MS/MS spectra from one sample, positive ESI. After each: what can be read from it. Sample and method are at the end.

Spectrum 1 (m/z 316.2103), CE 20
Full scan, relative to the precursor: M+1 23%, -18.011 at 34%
{"peak_list": [[43.0545, 1000, "C3H7+"], [60.0805, 624, "C3H10N+"], [61.0284, 221, "C2H5O2+"], [85.0306, 586], [85.1016, 226, "C6H13+"], [99.0794, 203, "C6H11O+"], [113.0958, 243, "C7H13O+"], [145.0489, 218, "C6H9O4+ (loss of C10H21NO)"], [256.1002, 203], [316.2122, 747, "precursor"]]}
Annotation: Tentative composition C16H30NO5+. Estimated probability 0.68. Retention 8.0 min.

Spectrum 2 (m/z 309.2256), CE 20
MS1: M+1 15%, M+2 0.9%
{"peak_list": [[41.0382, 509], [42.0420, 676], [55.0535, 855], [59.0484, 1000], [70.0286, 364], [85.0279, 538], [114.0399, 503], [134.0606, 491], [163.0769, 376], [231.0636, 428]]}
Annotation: Tentative composition C15H33O6+. Some main peaks are unassigned, so the spectrum may be mixed. Retention 8.0 min.

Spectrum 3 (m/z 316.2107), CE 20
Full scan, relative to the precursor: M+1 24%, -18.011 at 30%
{"peak_list": [[41.0386, 365, "C3H5+"], [43.0542, 1000, "C3H7+"], [57.0701, 397, "C4H9+"], [58.0653, 167, "C3H8N+"], [60.0805, 470, "C3H10N+"], [85.0280, 170, "C4H5O2+"], [85.1007, 170, "C6H13+"], [144.1006, 166, "C7H14NO2+ (loss of C9H16O3)"], [161.0925, 129], [316.2105, 824, "precursor"]]}
Annotation: Tentative composition C16H30NO5+. This scan alone may not settle the call. Estimated probability 0.78. Retention 8.0 min.

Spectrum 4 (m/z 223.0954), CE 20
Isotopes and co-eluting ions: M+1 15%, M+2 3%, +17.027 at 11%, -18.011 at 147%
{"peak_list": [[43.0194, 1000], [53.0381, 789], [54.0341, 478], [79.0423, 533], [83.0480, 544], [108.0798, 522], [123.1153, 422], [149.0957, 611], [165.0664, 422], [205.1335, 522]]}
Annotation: Ion formula C12H15O4+; adduct and structure open. This scan alone may not settle the call. Some main peaks are unassigned, so the spectrum may be mixed. Retention 8.0 min.

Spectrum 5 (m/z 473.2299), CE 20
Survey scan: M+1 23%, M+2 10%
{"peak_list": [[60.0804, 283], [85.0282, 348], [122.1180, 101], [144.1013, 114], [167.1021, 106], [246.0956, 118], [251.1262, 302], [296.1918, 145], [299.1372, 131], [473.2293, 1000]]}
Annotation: Small ions: 144.1013 C7H14NO2+, 85.0282 C4H5O2+, 60.0804 C3H10N+. Commonly read as 85.0282 (the acylcarnitine marker), though other structures fit. Retention 8.0 min.

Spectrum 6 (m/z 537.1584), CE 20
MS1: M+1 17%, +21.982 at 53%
{"peak_list": [[131.0843, 47, "C10H11+"], [157.0649, 83, "C11H9O+"], [159.0791, 49, "C11H11O+"], [175.0754, 121, "C11H11O2+"], [189.0916, 108], [201.0892, 46], [205.0858, 1000, "C12H13O3+"], [206.0885, 76], [219.1011, 482, "C13H15O3+"], [220.1044, 58]]}
Annotation: Tentative composition C25H29O13+. Estimated probability 0.67. Retention 8.0 min.

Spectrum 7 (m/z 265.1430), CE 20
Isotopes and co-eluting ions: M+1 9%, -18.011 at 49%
{"peak_list": [[41.0380, 615, "C3H5+"], [43.0184, 397, "C2H3O+"], [53.0386, 481, "C4H5+"], [55.0181, 433, "C3H3O+"], [57.0698, 426, "C4H9+"], [59.0491, 506, "C3H7O+"], [107.0493, 1000, "C7H7O+ (loss of C8H14O3)"], [115.0542, 321, "C9H7+ (loss of C6H14O4)"], [133.0632, 359], [147.0793, 449, "C10H11O+ (loss of C5H10O3)"]]}
Annotation: C15H21O4+; most likely C15H20O4 as [M+H]+. No structure assigned. This scan alone may not settle the call. Estimated probability 0.88. Retention 8.0 min.

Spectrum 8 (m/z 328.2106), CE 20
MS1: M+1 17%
{"peak_list": [[41.0387, 225, "C3H5+"], [45.0337, 166, "C2H5O+"], [55.0175, 203, "C3H3O+"], [55.0539, 740, "C4H7+"], [60.0807, 788, "C3H10N+"], [67.0542, 385, "C5H7+"], [83.0492, 231, "C5H7O+"], [85.0283, 227, "C4H5O2+"], [125.0956, 542, "C8H13O+"], [328.2104, 1000, "precursor"]]}
Annotation: Tentative composition C17H30NO5+. Estimated probability 0.57. Retention 8.0 min.

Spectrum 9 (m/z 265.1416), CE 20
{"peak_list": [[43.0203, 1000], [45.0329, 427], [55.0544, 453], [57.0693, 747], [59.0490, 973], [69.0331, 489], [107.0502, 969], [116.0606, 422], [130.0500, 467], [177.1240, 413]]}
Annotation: Ion formula C15H21O4+; adduct and structure open. This scan alone may not settle the call. The spectrum may be mixed. Retention 8.0 min.

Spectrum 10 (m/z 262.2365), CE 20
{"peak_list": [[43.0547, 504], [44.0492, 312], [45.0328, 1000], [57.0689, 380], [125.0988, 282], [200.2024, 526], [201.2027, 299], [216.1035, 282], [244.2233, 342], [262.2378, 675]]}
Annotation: Tentative composition C14H32NO3+. Some main peaks are unassigned, so the spectrum may be mixed. The spectrum may be mixed. Retention 8.0 min.

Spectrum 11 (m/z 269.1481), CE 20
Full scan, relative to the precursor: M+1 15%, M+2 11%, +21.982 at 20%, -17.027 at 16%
{"peak_list": [[55.0539, 511, "C4H7+"], [56.0498, 489, "C3H6N+"], [67.0535, 456, "C5H7+"], [81.0695, 411, "C6H9+ (loss of C7H12N2O4)"], [83.0600, 419, "C4H7N2+ (loss of C9H14O4)"], [84.0438, 612, "C4H6NO+ (loss of C9H15NO3)"], [95.0853, 349, "C7H11+ (loss of C6H10N2O4)"], [123.0798, 526, "C8H11O+ (loss of C5H10N2O3)"], [130.0485, 1000, "C5H8NO3+ (loss of C8H13NO)"], [147.0768, 676, "C5H11N2O3+ (loss of C8H10O)"]]}
Annotation: C13H21N2O4+; most likely C13H20N2O4 as [M+H]+. No structure assigned. Likely class: Carboxylic acids and derivatives. Estimated probability 0.85. Retention 8.0 min.

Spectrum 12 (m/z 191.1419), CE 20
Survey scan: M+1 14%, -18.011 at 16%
{"peak_list": [[43.0177, 677, "C2H3O+ (loss of C11H16)"], [51.0220, 532, "C4H3+ (loss of C9H16O)"], [53.0379, 887, "C4H5+ (loss of C9H14O)"], [55.0171, 564, "C3H3O+ (loss of C10H16)"], [69.0715, 597], [115.0534, 1000], [117.0685, 613, "C9H9+ (loss of C4H10O)"], [135.0819, 532], [158.1078, 661, "C12H14+•"], [173.0690, 742]]}
Annotation: Tentative composition C13H19O+. May be an in-source fragment. Estimated probability 0.86. Retention 8.0 min.

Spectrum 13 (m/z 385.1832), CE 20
{"peak_list": [[43.0173, 207, "C2H3O+"], [115.0524, 123], [117.0682, 126], [122.0715, 107, "C8H10O+•"], [133.1010, 1000, "C10H13+"], [137.0943, 594], [149.1306, 162], [191.1420, 293, "C13H19O+ (loss of C6H10O7)"], [209.1142, 126], [209.1528, 275, "C13H21O2+ (loss of C6H8O6)"]]}
Annotation: Tentative composition C19H29O8+. Estimated probability 0.54. The spectrum may be mixed. Retention 8.0 min.

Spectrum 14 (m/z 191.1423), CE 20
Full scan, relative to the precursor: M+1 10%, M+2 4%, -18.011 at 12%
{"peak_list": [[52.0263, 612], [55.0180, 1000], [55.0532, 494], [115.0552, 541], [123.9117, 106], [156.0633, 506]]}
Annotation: Tentative composition C13H19O+. May be an in-source fragment. Retention 8.0 min.

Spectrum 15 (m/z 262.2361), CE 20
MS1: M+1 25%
{"peak_list": [[41.0381, 384, "C3H5+"], [42.0330, 449, "C2H4N+"], [53.0382, 229, "C4H5+"], [55.0170, 295, "C3H3O+"], [55.0537, 357, "C4H7+"], [56.0497, 259, "C3H6N+"], [57.0698, 325, "C4H9+"], [71.0847, 298, "C5H11+ (loss of C9H21NO3)"], [115.0540, 243], [200.1991, 1000, "C12H26NO+ (loss of C2H6O2)"]]}
Annotation: Tentative composition C14H32NO3+. Estimated probability 0.66. Retention 8.0 min.
Structure candidates for C14H28O3 [M+NH4]+, most likely first: hydroxytetradecanoate, CCCCCCCCCCCC(O)CC(=O)O, p=6%; 2-hydroxymyristate, CCCCCCCCCCCCC(O)C(=O)O, p=4%; other, p=90%

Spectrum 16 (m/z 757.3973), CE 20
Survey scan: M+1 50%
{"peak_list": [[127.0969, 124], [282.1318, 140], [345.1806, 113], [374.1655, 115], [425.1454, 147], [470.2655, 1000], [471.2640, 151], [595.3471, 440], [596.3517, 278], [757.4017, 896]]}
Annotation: Losses from the precursor: C6H10O5 to 595.3471. Small ions: 127.0969 C5H11N4+. Retention 8.0 min.

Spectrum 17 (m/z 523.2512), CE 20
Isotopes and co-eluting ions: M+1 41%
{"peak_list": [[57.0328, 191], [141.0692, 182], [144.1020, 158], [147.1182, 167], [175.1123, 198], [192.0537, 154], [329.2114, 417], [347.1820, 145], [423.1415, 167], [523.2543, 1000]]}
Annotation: Small ions: 141.0692 C11H9+, 57.0328 C3H5O+. Retention 8.0 min.

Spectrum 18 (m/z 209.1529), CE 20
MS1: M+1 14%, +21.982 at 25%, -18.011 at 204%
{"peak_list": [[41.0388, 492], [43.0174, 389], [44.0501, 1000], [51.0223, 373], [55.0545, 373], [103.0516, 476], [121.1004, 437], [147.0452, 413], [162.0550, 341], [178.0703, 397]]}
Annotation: Tentative composition C13H21O2+. May be an in-source fragment. Retention 8.0 min.

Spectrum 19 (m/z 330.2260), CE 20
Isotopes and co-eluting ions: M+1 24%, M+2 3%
{"peak_list": [[41.0385, 144, "C3H5+"], [43.0179, 151, "C2H3O+"], [55.0539, 437, "C4H7+"], [60.0812, 369, "C3H10N+"], [67.0543, 636, "C5H7+"], [85.0285, 194, "C4H5O2+"], [109.1005, 275, "C8H13+"], [127.1113, 235, "C8H15O+"], [165.0901, 214, "C10H13O2+ (loss of C7H19NO3)"], [330.2264, 1000, "precursor"]]}
Annotation: Tentative composition C17H32NO5+. Estimated probability 0.85. Retention 8.0 min.

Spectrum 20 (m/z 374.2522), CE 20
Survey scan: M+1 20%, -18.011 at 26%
{"peak_list": [[45.0327, 64, "C2H5O+"], [55.0543, 117, "C4H7+"], [57.0333, 75, "C3H5O+"], [57.0701, 283, "C4H9+"], [60.0806, 69, "C3H10N+"], [67.0547, 67, "C5H7+"], [109.1012, 77, "C8H13+"], [171.1373, 94, "C10H19O2+"], [198.1466, 81], [374.2519, 1000, "precursor"]]}
Annotation: Tentative composition C19H36NO6+. Estimated probability 0.57. Retention 8.0 min.

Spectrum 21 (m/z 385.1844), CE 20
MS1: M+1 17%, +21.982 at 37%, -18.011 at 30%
{"peak_list": [[43.0180, 141, "C2H3O+"], [45.0336, 121, "C2H5O+"], [67.0533, 164, "C5H7+"], [133.1001, 1000, "C10H13+"], [134.1047, 153], [135.0815, 128], [137.0959, 479, "C9H13O+"], [191.1426, 344, "C13H19O+ (loss of C6H10O7)"], [193.0745, 107], [208.0997, 129]]}
Annotation: Tentative composition C19H29O8+. Estimated probability 0.70. Retention 8.0 min.

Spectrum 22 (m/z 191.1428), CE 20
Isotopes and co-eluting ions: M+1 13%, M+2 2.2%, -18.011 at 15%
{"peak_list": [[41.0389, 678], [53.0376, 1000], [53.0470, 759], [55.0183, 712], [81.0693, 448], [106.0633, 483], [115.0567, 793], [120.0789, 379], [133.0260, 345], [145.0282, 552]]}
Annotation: Small ions: 81.0693 C6H9+, 41.0389 C3H5+. Retention 8.1 min.

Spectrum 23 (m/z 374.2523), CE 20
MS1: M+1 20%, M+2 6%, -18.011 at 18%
{"peak_list": [[41.0394, 112, "C3H5+"], [55.0534, 203, "C4H7+"], [57.0332, 96, "C3H5O+"], [57.0705, 109, "C4H9+"], [60.0823, 150], [67.0548, 180, "C5H7+"], [69.0692, 96, "C5H9+"], [85.0287, 104, "C4H5O2+"], [198.1480, 154, "C11H20NO2+ (loss of C8H16O4)"], [374.2526, 1000, "precursor"]]}
Annotation: Tentative composition C19H36NO6+. This scan alone may not settle the call. Estimated probability 0.78. Retention 8.1 min.

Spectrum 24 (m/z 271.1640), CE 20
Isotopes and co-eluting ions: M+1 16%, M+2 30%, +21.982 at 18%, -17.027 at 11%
{"peak_list": [[53.0381, 214, "C4H5+"], [55.0542, 1000, "C4H7+"], [56.0504, 187], [69.0697, 108, "C5H9+"], [83.0592, 147, "C4H7N2+ (loss of C9H16O4)"], [84.0449, 290, "C4H6NO+ (loss of C9H17NO3)"], [125.0961, 118, "C8H13O+ (loss of C5H10N2O3)"], [129.0659, 110, "C5H9N2O2+ (loss of C8H14O2)"], [130.0493, 522, "C5H8NO3+ (loss of C8H15NO)"], [147.0753, 468, "C5H11N2O3+ (loss of C8H12O)"]]}
Annotation: Tentatively the lipid FA 8:1 amide of glutamine (C13H22N2O4, [M+H]+). Estimated probability 0.51. Retention 8.1 min.

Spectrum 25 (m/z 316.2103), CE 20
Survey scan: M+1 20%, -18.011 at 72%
{"peak_list": [[41.0388, 961, "C3H5+"], [43.0542, 430, "C3H7+"], [44.0494, 287, "C2H6N+"], [45.0341, 212, "C2H5O+"], [57.0321, 307], [60.0815, 442, "C3H10N+"], [85.0286, 334, "C4H5O2+"], [85.1017, 254, "C6H13+"], [149.0582, 224, "C9H9O2+ (loss of C7H21NO3)"], [316.2099, 1000, "precursor"]]}
Annotation: Tentative composition C16H30NO5+. Estimated probability 0.54. Retention 8.1 min.

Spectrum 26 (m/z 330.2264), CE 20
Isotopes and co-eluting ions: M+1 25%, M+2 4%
{"peak_list": [[41.0389, 238, "C3H5+"], [55.0537, 249, "C4H7+"], [57.0337, 96, "C3H5O+"], [59.0500, 106], [60.0804, 483, "C3H10N+"], [67.0542, 684, "C5H7+"], [85.0284, 136, "C4H5O2+"], [109.1003, 271, "C8H13+"], [127.1126, 162], [330.2269, 1000, "precursor"]]}
Annotation: Tentative composition C17H32NO5+. Estimated probability 0.85. Retention 8.1 min.

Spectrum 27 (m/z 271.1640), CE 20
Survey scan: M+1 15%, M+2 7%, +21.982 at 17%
{"peak_list": [[41.0382, 79, "C3H5+"], [55.0542, 1000, "C4H7+"], [56.0498, 50, "C3H6N+"], [56.0561, 71], [69.0698, 41, "C5H9+"], [84.0436, 159, "C4H6NO+ (loss of C9H17NO3)"], [129.0662, 97, "C5H9N2O2+ (loss of C8H14O2)"], [130.0501, 242, "C5H8NO3+ (loss of C8H15NO)"], [147.0762, 198, "C5H11N2O3+ (loss of C8H12O)"], [167.0612, 45]]}
Annotation: Tentatively the lipid FA 8:1 amide of glutamine (C13H22N2O4, [M+H]+). Estimated probability 0.52. Retention 8.1 min.

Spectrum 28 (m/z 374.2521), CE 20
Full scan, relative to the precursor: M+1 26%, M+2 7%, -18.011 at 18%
{"peak_list": [[43.0538, 145, "C3H7+"], [55.0543, 167, "C4H7+"], [57.0697, 269, "C4H9+"], [60.0813, 122, "C3H10N+"], [67.0544, 116, "C5H7+"], [69.0698, 107, "C5H9+"], [109.0995, 134], [127.1110, 135, "C8H15O+"], [149.1326, 109, "C11H17+"], [374.2516, 1000, "precursor"]]}
Annotation: Tentative composition C19H36NO6+. This scan alone may not settle the call. Estimated probability 0.78. Retention 8.1 min.

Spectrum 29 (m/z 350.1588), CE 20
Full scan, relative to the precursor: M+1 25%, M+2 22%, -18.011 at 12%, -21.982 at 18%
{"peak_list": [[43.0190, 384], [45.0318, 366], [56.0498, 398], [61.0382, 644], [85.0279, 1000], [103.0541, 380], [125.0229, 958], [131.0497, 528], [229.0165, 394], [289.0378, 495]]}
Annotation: Tentative composition C18H24NO6+. This scan alone may not settle the call. Retention 8.1 min.

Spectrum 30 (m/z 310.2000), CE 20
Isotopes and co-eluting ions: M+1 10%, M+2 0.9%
{"peak_list": [[41.0380, 207, "C3H5+"], [46.0649, 332, "C2H8N+"], [53.0379, 978, "C4H5+"], [60.0813, 245, "C3H10N+"], [81.0705, 219, "C6H9+"], [85.0276, 1000, "C4H5O2+"], [134.0586, 232, "C8H8NO+ (loss of C9H20O3)"], [167.1070, 216], [270.1360, 235], [310.2012, 549, "precursor"]]}
Annotation: Tentative composition C17H28NO4+. Likely class: Fatty Acyls. Estimated probability 0.86. Retention 8.1 min.

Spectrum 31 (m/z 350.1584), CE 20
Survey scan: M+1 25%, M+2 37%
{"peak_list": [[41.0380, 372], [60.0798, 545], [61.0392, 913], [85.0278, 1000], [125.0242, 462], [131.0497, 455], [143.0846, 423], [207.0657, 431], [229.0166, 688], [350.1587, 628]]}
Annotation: Small ions: 143.0846 C11H11+, 85.0278 C4H5O2+, 41.0380 C3H5+. Commonly read as 85.0278 (the acylcarnitine marker), though other structures fit. Retention 8.1 min.

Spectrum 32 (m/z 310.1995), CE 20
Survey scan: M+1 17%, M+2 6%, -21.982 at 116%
{"peak_list": [[45.0338, 265, "C2H5O+"], [53.0387, 495, "C4H5+"], [55.0180, 214, "C3H3O+"], [57.0340, 211, "C3H5O+"], [59.0490, 208, "C3H7O+"], [60.0804, 887, "C3H10N+"], [85.0282, 848, "C4H5O2+"], [149.0937, 252], [231.0618, 187], [310.1992, 1000, "precursor"]]}
Annotation: Tentative composition C17H28NO4+. Estimated probability 0.81. Retention 8.1 min.

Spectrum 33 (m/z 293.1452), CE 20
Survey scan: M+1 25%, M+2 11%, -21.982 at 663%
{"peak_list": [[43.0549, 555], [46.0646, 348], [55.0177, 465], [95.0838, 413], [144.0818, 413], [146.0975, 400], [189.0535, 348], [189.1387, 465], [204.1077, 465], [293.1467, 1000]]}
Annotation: Ion formula C13H22N2NaO4+; adduct and structure open. This ion alone may not settle the call. Retention 8.1 min.

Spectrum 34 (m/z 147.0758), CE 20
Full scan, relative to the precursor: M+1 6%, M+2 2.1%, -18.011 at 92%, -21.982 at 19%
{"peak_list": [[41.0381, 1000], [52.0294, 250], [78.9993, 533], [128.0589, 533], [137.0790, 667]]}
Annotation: Ion formula C5H11N2O3+; adduct and structure open. May be an in-source fragment. Retention 8.1 min.

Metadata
Sample origin: Homo sapiens
MS platform: Bruker TIMS tof MS
Material: urine
Extract: FASP residue (concentrate)
This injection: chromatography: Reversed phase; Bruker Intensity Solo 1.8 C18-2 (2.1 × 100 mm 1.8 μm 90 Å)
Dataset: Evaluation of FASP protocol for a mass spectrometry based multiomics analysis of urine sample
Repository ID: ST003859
